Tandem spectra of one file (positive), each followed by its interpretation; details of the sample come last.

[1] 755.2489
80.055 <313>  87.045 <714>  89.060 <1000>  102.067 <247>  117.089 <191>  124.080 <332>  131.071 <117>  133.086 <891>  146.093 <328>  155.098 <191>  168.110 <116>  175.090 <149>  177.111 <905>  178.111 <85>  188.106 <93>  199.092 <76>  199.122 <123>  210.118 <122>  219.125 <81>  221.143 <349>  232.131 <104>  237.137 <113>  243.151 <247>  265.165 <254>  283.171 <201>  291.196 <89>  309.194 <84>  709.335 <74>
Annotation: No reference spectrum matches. No confident formula. By mass alone: 89.060 C4H9O2+, 87.045 C4H7O2+. Often a marker: 89.060 (polyethylene glycol unit); isomers are possible. It comes off at 4.5 min.

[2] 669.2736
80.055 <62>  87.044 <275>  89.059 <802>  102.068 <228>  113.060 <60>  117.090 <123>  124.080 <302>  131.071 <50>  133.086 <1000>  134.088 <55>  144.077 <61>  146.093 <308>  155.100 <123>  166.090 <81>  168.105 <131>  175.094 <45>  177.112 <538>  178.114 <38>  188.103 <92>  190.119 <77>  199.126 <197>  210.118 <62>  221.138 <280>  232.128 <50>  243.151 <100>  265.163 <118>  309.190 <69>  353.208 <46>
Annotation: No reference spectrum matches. No confident formula. By mass alone: 89.059 C4H9O2+, 87.044 C4H7O2+. Often a marker: 89.059 (polyethylene glycol unit); isomers are possible. It comes off at 4.5 min.

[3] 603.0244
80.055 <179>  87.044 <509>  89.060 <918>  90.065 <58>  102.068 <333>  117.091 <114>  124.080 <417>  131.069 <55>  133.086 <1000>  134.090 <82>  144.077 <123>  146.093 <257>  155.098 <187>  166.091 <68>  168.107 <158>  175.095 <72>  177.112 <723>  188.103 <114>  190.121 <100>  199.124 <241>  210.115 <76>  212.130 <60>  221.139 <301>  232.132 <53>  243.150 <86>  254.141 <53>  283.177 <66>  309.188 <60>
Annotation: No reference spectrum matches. No confident formula. By mass alone: 117.091 C6H13O2+, 89.060 C4H9O2+, 87.044 C4H7O2+. Often a marker: 89.060 (polyethylene glycol unit); isomers are possible. It comes off at 4.5 min.

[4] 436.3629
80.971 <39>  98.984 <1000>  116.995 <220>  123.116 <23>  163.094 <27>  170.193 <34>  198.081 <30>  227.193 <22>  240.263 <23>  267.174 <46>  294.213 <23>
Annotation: Ion formula probably C24H52O4P+. What was isolated is the M+1 isotope of that ion. Confidence 0.69. It comes off at 9.3 min.

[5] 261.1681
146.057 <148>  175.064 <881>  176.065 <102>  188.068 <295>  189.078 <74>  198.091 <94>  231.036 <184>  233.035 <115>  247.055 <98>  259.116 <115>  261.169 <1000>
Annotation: Ion formula probably C16H22NO2+. What was isolated is the M+1 isotope of that ion. It comes off at 8.0 min.

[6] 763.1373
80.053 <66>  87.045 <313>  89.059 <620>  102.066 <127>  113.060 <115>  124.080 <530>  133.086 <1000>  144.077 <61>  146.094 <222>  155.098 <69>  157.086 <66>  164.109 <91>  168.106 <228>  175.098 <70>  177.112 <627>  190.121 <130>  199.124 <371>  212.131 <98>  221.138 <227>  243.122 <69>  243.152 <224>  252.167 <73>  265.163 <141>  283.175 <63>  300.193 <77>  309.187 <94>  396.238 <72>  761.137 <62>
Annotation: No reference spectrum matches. No confident formula. By mass alone: 157.086 C8H13O3+, 113.060 C6H9O2+, 89.059 C4H9O2+. Often a marker: 89.059 (polyethylene glycol unit); isomers are possible. It comes off at 4.5 min.

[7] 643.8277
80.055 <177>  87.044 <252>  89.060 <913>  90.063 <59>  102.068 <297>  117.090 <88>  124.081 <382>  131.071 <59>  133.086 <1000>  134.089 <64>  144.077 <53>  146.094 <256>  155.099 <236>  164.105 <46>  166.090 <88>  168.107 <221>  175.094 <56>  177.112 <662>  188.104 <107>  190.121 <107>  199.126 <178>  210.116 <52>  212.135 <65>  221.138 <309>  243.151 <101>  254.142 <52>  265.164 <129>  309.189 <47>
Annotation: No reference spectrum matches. No confident formula. By mass alone: 89.060 C4H9O2+, 87.044 C4H7O2+. Often a marker: 89.060 (polyethylene glycol unit); isomers are possible. It comes off at 4.5 min.

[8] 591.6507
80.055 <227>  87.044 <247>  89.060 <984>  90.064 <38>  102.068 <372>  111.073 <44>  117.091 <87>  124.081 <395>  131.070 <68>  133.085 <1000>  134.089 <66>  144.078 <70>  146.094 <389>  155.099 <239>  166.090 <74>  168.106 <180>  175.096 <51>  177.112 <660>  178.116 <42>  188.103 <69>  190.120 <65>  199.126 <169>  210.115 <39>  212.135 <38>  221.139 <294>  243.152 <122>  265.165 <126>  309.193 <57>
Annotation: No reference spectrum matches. No confident formula. By mass alone: 89.060 C4H9O2+, 87.044 C4H7O2+. Often a marker: 89.060 (polyethylene glycol unit); isomers are possible. It comes off at 4.5 min.

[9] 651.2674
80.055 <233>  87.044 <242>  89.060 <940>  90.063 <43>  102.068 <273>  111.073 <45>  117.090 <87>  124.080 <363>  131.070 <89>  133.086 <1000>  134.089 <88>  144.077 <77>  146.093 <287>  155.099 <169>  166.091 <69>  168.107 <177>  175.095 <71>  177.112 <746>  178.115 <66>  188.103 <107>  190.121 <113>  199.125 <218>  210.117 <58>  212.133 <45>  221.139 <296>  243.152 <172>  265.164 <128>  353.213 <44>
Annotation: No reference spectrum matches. No confident formula. By mass alone: 89.060 C4H9O2+, 87.044 C4H7O2+. Often a marker: 89.060 (polyethylene glycol unit); isomers are possible. It comes off at 4.5 min.

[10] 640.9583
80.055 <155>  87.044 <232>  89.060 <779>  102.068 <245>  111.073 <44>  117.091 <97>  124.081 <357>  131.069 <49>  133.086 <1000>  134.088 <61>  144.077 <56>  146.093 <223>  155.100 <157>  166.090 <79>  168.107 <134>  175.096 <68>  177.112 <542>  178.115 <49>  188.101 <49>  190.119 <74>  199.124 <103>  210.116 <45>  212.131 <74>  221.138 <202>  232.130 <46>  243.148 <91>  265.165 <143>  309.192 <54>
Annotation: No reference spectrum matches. No confident formula. By mass alone: 89.060 C4H9O2+, 87.044 C4H7O2+. Often a marker: 89.060 (polyethylene glycol unit); isomers are possible. It comes off at 4.5 min.

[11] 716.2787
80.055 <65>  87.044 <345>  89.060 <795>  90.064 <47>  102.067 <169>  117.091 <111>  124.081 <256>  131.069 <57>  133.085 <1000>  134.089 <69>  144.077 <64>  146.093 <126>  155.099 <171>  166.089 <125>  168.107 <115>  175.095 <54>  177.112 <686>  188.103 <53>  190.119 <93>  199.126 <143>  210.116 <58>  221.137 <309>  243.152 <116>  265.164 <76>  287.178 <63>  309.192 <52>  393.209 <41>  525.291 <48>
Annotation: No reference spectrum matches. No confident formula. By mass alone: 89.060 C4H9O2+, 87.044 C4H7O2+. Often a marker: 89.060 (polyethylene glycol unit); isomers are possible. It comes off at 4.5 min.

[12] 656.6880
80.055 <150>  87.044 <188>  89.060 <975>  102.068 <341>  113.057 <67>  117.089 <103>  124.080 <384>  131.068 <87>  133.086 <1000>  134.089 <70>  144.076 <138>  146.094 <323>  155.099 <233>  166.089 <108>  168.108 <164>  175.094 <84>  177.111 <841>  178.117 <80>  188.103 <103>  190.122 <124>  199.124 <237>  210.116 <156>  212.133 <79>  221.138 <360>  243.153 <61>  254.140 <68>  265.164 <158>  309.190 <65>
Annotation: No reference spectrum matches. No confident formula. By mass alone: 144.076 C5H10N3O2+, 89.060 C4H9O2+, 87.044 C4H7O2+. Often a marker: 89.060 (polyethylene glycol unit); isomers are possible. It comes off at 4.5 min.

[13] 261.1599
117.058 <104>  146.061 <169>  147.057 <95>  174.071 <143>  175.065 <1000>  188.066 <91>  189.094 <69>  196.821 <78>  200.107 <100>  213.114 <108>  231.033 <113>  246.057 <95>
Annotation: Ion formula probably C15H21N2O2+. It comes off at 9.3 min.

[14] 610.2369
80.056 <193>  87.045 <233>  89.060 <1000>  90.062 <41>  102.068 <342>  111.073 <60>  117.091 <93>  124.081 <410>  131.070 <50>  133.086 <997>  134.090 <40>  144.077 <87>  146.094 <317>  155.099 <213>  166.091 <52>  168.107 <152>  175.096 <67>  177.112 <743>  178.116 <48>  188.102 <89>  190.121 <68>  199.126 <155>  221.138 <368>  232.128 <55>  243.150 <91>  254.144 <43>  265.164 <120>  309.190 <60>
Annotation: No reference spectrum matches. No confident formula. By mass alone: 117.091 C6H13O2+, 89.060 C4H9O2+, 87.045 C4H7O2+. Often a marker: 89.060 (polyethylene glycol unit); isomers are possible. It comes off at 4.5 min.

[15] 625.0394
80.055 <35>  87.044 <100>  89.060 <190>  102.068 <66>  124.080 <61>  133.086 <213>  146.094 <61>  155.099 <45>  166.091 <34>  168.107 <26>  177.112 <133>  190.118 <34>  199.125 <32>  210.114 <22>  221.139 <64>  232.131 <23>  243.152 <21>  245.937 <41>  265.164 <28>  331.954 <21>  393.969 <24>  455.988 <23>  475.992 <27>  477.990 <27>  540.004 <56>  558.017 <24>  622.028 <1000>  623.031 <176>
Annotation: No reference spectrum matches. No confident formula. By mass alone: 89.060 C4H9O2+, 87.044 C4H7O2+. Often a marker: 89.060 (polyethylene glycol unit); isomers are possible. It comes off at 4.5 min.

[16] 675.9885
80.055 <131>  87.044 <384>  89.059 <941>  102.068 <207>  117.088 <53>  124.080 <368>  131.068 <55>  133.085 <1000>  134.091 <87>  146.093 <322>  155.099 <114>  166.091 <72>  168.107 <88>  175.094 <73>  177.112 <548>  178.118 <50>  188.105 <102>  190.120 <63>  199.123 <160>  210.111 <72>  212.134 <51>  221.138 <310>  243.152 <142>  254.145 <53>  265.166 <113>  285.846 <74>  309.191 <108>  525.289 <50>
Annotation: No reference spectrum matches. No confident formula. By mass alone: 89.059 C4H9O2+, 87.044 C4H7O2+. Often a marker: 89.059 (polyethylene glycol unit); isomers are possible. It comes off at 4.5 min.

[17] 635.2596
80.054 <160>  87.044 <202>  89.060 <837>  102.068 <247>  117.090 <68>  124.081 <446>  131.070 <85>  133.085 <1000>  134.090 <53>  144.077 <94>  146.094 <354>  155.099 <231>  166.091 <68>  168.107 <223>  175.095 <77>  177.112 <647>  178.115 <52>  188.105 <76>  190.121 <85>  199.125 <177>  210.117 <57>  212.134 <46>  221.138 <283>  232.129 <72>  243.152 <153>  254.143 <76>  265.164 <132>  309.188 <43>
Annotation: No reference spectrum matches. No confident formula. By mass alone: 89.060 C4H9O2+, 87.044 C4H7O2+. Often a marker: 89.060 (polyethylene glycol unit); isomers are possible. It comes off at 4.5 min.

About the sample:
Organism or sample type: Homo sapiens
Acquired on: maXis impact HD
Preparation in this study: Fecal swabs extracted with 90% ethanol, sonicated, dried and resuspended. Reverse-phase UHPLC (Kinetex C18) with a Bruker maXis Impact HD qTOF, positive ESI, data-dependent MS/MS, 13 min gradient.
Extract: 90% ethanol-water
Method: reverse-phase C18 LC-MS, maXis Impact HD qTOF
Material: stool (fecal swab)
Dataset: American Gut Phase 1 - Metabolomics
